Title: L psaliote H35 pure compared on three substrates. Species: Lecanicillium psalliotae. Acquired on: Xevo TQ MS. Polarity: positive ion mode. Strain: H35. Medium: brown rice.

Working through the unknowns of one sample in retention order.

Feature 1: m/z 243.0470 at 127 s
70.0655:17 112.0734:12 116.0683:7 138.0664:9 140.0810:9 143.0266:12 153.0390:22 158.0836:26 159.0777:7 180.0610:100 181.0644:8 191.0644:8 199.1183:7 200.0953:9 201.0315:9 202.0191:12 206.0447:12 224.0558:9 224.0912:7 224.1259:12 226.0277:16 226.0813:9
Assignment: No formula scored well. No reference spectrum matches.

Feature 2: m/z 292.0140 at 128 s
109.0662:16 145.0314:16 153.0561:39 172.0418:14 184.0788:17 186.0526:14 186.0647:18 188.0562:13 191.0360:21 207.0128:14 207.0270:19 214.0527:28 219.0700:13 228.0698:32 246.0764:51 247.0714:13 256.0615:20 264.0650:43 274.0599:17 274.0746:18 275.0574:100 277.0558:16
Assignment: No formula scored well. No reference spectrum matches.

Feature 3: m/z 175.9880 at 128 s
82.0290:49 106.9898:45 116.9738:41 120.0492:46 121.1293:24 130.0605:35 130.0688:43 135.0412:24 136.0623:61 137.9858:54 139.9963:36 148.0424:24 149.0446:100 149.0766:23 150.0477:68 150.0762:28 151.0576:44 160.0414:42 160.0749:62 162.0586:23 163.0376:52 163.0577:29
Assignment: No formula scored well. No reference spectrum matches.

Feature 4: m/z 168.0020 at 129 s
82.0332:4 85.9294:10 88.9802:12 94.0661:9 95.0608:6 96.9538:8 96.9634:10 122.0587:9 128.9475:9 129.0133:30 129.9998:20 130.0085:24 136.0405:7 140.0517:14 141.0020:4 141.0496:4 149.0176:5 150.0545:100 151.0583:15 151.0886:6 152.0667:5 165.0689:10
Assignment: No formula scored well. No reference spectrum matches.

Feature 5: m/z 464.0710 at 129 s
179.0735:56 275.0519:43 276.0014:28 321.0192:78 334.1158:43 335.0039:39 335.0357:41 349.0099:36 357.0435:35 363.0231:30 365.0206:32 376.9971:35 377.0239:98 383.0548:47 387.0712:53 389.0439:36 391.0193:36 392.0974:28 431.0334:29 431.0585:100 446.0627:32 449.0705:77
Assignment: Ranked ion formulas (unconfirmed): C20H13F3N3O7+ 0.17. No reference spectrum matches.

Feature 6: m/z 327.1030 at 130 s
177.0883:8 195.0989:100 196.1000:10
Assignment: No formula scored well. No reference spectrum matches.

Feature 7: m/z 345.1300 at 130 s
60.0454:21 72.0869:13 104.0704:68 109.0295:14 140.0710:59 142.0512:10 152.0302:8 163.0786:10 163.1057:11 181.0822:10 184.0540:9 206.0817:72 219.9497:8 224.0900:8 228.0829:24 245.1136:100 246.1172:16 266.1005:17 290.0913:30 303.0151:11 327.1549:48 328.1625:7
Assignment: Ranked ion formulas (unconfirmed): C14H21N2O8+ 0.70; C15H25N2O3S2+ 0.24. Top candidate: [M+H]+ of C14H20N2O8. Under C14H21N2O8+: main product ions: 245.1136 C10H17N2O5+, 206.0817 C11H12NO3+, 181.0822 C5H13N2O5+, 140.0710 C7H10NO2+, 109.0295 C6H5O2+, 104.0704 C4H10NO2+, 60.0454 C2H6NO+. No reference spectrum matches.

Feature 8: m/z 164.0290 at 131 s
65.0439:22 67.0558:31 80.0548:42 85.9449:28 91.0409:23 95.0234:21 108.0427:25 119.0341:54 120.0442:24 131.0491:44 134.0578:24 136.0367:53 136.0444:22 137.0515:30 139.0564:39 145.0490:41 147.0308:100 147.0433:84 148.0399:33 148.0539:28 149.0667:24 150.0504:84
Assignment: Fragments with one fitting formula: 95.0234 C4H3N2O+. No formula scored well. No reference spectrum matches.

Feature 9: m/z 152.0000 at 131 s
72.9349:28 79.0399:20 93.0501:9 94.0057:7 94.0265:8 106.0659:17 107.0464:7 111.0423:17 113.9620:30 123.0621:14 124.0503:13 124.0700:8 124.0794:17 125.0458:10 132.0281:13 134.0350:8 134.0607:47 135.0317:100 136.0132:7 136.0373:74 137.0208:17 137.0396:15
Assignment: No formula scored well. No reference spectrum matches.

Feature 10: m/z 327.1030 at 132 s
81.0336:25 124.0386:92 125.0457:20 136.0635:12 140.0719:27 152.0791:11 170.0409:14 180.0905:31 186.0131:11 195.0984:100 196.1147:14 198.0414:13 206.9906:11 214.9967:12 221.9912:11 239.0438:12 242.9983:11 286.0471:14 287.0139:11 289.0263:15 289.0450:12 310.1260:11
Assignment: Fragments with one fitting formula: 81.0336 C5H5O+. No formula scored well. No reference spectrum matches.

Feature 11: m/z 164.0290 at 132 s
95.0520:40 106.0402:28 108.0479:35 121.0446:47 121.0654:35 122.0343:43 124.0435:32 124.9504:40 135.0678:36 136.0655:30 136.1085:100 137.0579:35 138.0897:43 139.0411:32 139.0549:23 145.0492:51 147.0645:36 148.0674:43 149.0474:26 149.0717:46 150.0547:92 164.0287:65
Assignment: Fragments with one fitting formula: 106.0402 C5H4N3+. No formula scored well. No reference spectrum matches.

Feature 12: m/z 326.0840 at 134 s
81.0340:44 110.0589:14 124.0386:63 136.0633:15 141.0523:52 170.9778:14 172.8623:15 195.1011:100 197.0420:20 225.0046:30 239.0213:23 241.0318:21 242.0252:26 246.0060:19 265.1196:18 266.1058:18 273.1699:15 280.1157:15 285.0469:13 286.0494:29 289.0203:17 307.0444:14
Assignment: Mass differences fit C5H7NO3 to 197.0420. Fragments with one fitting formula: 81.0340 C5H5O+. No formula scored well. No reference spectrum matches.

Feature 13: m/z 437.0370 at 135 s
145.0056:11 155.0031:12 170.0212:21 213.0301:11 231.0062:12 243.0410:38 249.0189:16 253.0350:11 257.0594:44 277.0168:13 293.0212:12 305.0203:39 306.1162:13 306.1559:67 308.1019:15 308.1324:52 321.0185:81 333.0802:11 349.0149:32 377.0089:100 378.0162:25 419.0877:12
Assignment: Best ion formula, uncertain: C22H14ClN2O4S+.

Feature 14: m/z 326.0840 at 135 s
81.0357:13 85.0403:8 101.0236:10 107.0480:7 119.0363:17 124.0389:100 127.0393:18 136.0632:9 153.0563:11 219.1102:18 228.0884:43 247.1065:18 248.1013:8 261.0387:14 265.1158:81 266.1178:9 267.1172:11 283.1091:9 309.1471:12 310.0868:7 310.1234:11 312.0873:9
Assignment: Fragments with one fitting formula: 127.0393 C6H7O3+, 101.0236 C4H5O3+, 85.0403 C3H5N2O+. No formula scored well. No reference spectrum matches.

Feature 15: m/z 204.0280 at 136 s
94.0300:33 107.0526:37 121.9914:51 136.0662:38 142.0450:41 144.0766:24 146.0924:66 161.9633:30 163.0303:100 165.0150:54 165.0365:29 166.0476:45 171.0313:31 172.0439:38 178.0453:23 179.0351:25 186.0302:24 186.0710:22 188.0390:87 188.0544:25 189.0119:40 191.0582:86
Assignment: No formula scored well. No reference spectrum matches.

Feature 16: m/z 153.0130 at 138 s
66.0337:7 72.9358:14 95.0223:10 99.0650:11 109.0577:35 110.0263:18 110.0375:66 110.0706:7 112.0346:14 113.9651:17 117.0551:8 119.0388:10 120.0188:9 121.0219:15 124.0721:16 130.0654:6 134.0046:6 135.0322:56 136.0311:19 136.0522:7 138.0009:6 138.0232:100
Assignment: Fragments with one fitting formula: 66.0337 C4H4N+. No formula scored well. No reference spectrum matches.

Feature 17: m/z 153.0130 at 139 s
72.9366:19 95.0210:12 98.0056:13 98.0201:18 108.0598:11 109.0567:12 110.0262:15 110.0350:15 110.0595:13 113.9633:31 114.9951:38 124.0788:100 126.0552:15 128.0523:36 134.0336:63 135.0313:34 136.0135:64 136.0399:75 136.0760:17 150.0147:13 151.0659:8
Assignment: No formula scored well. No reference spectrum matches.

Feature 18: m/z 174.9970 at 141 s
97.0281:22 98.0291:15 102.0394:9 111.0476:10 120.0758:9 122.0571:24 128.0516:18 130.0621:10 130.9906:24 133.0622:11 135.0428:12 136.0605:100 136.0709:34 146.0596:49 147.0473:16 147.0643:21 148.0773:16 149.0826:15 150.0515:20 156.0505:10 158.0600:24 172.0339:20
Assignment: No formula scored well. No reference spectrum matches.

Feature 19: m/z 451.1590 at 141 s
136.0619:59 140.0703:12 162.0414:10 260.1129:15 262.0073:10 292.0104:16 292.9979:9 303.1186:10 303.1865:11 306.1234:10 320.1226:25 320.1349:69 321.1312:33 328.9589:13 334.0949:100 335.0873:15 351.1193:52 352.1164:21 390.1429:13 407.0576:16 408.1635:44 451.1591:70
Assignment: Fragments with one fitting formula: 162.0414 C6H4N5O+, 136.0619 C5H6N5+. Often a marker: 136.0619 (protonated adenine); isomers are possible. No formula scored well. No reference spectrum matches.

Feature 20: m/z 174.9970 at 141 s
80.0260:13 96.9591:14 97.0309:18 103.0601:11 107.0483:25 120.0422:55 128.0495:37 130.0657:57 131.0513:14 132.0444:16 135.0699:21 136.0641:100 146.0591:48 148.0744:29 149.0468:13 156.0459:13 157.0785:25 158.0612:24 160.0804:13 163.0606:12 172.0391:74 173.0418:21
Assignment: No formula scored well. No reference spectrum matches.

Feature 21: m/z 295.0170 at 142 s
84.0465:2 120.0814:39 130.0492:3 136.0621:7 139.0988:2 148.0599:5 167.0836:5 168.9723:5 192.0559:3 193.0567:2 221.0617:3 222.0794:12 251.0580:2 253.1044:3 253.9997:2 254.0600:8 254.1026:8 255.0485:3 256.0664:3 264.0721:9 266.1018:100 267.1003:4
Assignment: No formula scored well. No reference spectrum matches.

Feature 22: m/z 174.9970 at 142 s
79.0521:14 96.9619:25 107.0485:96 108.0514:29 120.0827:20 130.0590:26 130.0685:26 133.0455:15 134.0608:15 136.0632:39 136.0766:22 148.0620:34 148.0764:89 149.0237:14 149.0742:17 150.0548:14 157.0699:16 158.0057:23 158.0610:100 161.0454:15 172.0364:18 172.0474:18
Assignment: No formula scored well. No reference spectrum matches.
